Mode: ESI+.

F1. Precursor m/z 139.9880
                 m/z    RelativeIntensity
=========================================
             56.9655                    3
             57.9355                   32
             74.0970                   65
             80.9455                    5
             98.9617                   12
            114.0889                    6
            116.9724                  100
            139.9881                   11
Likely inorganic or metal-containing ion. A better scan would help confirm this. Eluted at 4.2 min.

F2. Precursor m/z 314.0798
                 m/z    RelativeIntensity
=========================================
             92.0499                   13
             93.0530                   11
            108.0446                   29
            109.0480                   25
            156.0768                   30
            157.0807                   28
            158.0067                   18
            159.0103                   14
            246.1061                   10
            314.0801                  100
By mass alone: 156.0768 C6H10N3O2+, 108.0446 C6H6NO+, 92.0499 C6H6N+. Eluted at 4.2 min.

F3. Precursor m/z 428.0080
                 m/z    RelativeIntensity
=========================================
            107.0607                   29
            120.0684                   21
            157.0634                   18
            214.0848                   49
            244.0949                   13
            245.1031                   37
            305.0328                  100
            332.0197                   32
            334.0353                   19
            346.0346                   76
By mass alone: 107.0607 C6H7N2+. Eluted at 4.2 min.

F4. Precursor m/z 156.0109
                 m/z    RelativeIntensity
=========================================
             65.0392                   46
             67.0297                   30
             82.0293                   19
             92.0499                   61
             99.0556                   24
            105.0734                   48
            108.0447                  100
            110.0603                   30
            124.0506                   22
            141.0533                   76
C6H6NO2S+; most likely C6H5NO2S as [M+H]+. No structure assigned. Eluted at 4.2 min.

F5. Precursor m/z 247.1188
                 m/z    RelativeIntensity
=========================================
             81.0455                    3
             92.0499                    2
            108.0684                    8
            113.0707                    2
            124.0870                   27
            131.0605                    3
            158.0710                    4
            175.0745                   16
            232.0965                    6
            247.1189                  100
[M+H]+ of C12H14N4O2; best candidate, uncertain: 4-N-(2,6-dimethoxypyrimidin-4-yl)benzene-1,4-diamine, COc1cc(Nc2ccc(N)cc2)nc(OC)n1. Eluted at 4.3 min.
Structure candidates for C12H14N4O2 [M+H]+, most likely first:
  4-N-(2,6-dimethoxypyrimidin-4-yl)benzene-1,4-diamine, COc1cc(Nc2ccc(N)cc2)nc(OC)n1: 56%
  something else: 44%

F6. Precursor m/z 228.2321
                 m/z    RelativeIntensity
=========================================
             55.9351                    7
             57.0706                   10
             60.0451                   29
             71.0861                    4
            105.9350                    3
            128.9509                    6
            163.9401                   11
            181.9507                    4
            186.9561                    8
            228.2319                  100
[M+H]+ of C14H29NO; a weak lead is N-dodecylacetamide, CCCCCCCCCCCCNC(C)=O or something close to it. Eluted at 4.3 min.
Structure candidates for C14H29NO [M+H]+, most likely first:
  N-dodecylacetamide, CCCCCCCCCCCCNC(C)=O: 54%
  CC(=O)NCCCCCCCCCC(C)C (in silico): 3%
  something else: 43%

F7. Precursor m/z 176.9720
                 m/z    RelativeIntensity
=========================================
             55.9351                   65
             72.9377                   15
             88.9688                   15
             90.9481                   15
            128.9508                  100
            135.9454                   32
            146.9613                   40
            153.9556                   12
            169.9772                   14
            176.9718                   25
Likely inorganic or metal-containing ion. Eluted at 4.3 min.

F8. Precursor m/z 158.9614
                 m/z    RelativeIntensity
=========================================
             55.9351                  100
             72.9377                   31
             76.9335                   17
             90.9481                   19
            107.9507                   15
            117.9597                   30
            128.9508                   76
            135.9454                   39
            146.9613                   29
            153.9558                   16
Likely inorganic or metal-containing ion. Eluted at 4.3 min.

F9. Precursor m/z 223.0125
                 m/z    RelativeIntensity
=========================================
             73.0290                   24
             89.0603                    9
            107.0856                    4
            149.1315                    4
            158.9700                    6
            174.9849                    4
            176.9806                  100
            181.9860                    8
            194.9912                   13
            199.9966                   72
Likely metal adduct ion. Eluted at 4.3 min.

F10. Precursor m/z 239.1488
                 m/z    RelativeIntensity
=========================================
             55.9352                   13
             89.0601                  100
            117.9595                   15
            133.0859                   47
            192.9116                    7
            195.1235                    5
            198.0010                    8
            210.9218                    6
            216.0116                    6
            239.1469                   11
Likely pentaethylene glycol, OCCOCCOCCOCCOCCO (C10H22O6, [M+H]+). Likely class: Organooxygen compounds. Eluted at 4.3 min.
Structure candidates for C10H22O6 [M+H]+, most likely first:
  pentaethylene glycol, OCCOCCOCCOCCOCCO: 80%
  something else: 20%

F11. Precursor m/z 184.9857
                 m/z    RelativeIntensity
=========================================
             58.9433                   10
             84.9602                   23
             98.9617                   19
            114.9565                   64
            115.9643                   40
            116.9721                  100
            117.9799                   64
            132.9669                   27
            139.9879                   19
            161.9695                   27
Likely inorganic or metal-containing ion. Eluted at 4.4 min.

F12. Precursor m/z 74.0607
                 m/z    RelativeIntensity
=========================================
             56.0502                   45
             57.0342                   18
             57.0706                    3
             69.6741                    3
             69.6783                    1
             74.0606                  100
Mass differences fit NH3 to 57.0342, H2O to 56.0502. Best ion formula, uncertain: C3H8NO+. Eluted at 4.4 min.
Structure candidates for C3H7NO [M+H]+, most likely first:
  2-aminoprop-2-en-1-ol, C=C(N)CO: 15%
  N-Methylacetamide, CNC(C)=O: 11%
  Propanamide, CCC(N)=O: 9%
  3-aminoprop-2-en-1-ol, NC=CCO: 8%
  Aminoacetone, CC(=O)CN: 7%
  something else: 50%

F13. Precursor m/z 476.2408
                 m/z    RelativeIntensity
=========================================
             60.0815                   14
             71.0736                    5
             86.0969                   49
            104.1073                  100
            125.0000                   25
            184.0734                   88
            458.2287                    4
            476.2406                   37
By mass alone: 104.1073 C5H14NO+, 86.0969 C5H12N+, 60.0815 C3H10N+. Possible markers: 104.1073 (choline). Tentative formulas, best first: C22H39NO8P+ 0.88; C27H35NNaO5+ 0.09. The first would be C22H38NO8P as [M+H]+. Eluted at 4.4 min.

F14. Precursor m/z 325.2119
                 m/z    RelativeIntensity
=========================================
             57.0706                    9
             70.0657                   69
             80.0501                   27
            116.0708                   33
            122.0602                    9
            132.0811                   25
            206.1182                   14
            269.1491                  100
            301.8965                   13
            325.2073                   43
Mass differences fit C4H8 to 269.1491. Best ion formula, uncertain: C17H29N2O4+. Eluted at 4.4 min.

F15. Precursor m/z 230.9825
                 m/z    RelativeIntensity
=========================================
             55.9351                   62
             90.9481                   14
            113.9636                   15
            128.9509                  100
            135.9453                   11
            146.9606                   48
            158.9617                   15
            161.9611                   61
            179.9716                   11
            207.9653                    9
Likely inorganic or metal-containing ion. Eluted at 4.4 min.

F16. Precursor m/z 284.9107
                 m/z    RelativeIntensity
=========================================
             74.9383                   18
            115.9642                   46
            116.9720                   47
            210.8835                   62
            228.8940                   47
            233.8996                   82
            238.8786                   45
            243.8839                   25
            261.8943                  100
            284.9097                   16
Likely inorganic or metal-containing ion. Eluted at 4.4 min.

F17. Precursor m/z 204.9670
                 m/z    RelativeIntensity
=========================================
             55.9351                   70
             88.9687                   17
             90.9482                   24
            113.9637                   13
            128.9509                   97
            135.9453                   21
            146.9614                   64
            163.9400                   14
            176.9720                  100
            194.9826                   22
Likely inorganic or metal-containing ion. Eluted at 4.4 min.

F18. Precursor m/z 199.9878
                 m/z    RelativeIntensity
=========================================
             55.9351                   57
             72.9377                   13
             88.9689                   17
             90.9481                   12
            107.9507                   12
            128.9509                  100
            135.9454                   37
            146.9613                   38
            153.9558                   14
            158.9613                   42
Likely inorganic or metal-containing ion. Eluted at 4.4 min.

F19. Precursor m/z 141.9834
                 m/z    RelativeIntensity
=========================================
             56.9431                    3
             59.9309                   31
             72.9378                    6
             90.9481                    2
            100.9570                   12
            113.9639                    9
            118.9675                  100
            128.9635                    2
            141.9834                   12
Likely inorganic or metal-containing ion. Eluted at 4.4 min.

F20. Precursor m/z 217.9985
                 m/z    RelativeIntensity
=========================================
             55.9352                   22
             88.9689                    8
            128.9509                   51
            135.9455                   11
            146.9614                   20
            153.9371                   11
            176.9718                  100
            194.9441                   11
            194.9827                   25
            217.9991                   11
Likely inorganic or metal-containing ion. Eluted at 4.4 min.

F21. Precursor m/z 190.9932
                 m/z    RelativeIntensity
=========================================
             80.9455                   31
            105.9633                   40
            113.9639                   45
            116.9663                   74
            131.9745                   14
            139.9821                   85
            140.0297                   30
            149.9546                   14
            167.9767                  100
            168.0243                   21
Likely inorganic or metal-containing ion. Eluted at 4.4 min.

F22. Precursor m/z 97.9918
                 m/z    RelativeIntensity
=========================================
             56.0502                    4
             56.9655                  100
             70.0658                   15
Likely inorganic or metal-containing ion. A better scan would help confirm this. Eluted at 4.4 min.

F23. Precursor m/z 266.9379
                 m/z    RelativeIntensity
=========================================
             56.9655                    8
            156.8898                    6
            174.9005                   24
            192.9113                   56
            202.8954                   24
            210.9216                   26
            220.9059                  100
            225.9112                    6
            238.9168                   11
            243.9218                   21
Likely inorganic or metal-containing ion. Eluted at 4.4 min.

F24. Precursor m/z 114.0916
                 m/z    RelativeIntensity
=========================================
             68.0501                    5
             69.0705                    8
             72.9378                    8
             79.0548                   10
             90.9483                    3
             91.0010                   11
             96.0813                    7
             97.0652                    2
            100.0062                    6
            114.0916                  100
Mass differences fit H2O to 96.0813, H2O + NH3 to 79.0548, CH3NO to 69.0705, C2H6O to 68.0501. [M+H]+ of C6H11NO; best candidate, uncertain: Caprolactam, OC1=NCCCCC1. Eluted at 4.4 min.
Structure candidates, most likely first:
  Caprolactam, OC1=NCCCCC1 as [M+H]+: 66%
  Aminocaproic acid, NCCCCCC(=O)O as [M+H-H2O]+: 4%
  something else: 30%

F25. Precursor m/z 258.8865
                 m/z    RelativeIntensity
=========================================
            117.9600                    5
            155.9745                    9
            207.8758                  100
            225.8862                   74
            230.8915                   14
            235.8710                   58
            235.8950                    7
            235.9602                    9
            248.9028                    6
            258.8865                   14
Probably not a sample metabolite as such: iron adduct ion, Fe2C4H5NO5+. Eluted at 4.5 min.

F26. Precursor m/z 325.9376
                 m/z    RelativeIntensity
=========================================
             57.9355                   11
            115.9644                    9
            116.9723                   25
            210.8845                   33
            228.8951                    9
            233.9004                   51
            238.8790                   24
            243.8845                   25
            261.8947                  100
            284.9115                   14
Likely inorganic or metal-containing ion. Eluted at 4.5 min.

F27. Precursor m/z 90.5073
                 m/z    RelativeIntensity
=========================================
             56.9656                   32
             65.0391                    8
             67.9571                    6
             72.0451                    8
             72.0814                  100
Unassigned. Eluted at 4.5 min.

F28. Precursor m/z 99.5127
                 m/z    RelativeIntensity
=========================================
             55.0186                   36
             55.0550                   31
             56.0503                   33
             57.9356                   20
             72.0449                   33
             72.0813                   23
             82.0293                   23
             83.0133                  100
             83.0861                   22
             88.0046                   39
Unassigned. Eluted at 4.5 min.

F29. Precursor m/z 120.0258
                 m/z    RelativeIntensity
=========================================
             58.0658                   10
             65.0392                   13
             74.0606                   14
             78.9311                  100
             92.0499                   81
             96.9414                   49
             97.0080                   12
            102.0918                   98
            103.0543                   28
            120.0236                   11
Not annotated. Eluted at 4.5 min.

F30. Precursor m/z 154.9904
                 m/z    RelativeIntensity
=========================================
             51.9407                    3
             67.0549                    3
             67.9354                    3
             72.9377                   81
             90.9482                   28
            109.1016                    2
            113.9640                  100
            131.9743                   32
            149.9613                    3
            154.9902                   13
Likely inorganic or metal-containing ion. Eluted at 4.5 min.

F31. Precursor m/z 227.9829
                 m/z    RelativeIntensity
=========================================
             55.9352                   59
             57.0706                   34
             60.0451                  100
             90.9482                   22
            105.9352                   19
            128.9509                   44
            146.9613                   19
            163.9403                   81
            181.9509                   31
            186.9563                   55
Likely inorganic or metal-containing ion. Eluted at 4.5 min.

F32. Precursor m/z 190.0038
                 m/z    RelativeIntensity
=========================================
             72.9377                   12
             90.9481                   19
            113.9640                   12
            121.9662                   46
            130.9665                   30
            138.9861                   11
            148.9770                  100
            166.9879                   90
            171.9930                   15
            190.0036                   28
Likely inorganic or metal-containing ion. Eluted at 4.5 min.

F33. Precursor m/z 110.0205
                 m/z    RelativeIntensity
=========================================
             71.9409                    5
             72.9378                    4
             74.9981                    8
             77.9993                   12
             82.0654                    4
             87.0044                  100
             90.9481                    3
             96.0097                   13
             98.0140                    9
Probably not a sample metabolite as such: magnesium adduct ion, MgC2H4N3O+. A better scan would help confirm this. Eluted at 4.5 min.

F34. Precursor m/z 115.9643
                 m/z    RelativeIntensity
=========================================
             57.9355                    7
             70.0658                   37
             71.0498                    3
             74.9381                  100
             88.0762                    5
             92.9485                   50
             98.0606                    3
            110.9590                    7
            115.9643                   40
Probably not a sample metabolite as such: nickel adduct ion, NiC2H4NO+. Eluted at 4.5 min.

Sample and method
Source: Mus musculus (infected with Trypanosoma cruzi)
MS platform: Q Exactive
Study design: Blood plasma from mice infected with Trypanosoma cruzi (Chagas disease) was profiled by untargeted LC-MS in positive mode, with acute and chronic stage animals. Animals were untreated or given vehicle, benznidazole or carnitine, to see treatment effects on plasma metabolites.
Sample metadata: extract: methanol (100%); latitude and longitude as deposited: 35.19 N, 97.44 W; treatment: benznidazole; method: polar C18, positive mode, Q Exactive; health: acute Chagas disease; material: blood plasma
Title: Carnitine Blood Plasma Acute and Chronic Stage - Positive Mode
